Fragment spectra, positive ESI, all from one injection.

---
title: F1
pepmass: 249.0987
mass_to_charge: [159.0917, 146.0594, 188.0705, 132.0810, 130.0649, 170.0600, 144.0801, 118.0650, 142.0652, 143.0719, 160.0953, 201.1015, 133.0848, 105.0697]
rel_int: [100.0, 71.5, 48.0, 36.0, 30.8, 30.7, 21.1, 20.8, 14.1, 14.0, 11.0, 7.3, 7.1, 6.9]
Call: By mass alone: 159.0917 C10H11N2+, 144.0801 C10H10N+, 142.0652 C10H8N+, 132.0810 C9H10N+, 130.0649 C9H8N+, 118.0650 C8H8N+, 105.0697 C8H9+. Formula candidates: C11H13N4O3+, score 0.33. tR 3.2 min.

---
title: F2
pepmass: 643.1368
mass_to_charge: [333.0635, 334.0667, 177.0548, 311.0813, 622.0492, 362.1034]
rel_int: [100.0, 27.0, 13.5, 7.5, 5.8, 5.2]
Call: Ion formula probably C24H28N8NaO8S2+. Estimated probability 0.79. tR 3.9 min.

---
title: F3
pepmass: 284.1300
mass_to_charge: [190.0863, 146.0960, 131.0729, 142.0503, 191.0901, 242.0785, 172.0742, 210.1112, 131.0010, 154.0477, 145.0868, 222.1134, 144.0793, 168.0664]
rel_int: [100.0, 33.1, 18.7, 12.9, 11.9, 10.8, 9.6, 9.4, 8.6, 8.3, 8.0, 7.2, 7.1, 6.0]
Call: By mass alone: 146.0960 C10H12N+, 142.0503 C6H8NO3+. tR 4.6 min.

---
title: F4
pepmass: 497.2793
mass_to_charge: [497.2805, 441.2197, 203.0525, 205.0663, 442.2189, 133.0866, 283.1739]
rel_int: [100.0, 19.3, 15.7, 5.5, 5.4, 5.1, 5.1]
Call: Ion formula probably C32H37N2O3+. A better scan would help confirm this. tR 8.0 min.

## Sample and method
Source: Malus domestica
Acquired on: maXis
Preparation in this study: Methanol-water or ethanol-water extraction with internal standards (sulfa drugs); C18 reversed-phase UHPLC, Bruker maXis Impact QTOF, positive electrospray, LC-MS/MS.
Extract: methanol-water (4:1)
Material: apple cider
Method: maXis Impact, C18, positive
Strain: Ribston Pippin
Keywords: apple cider
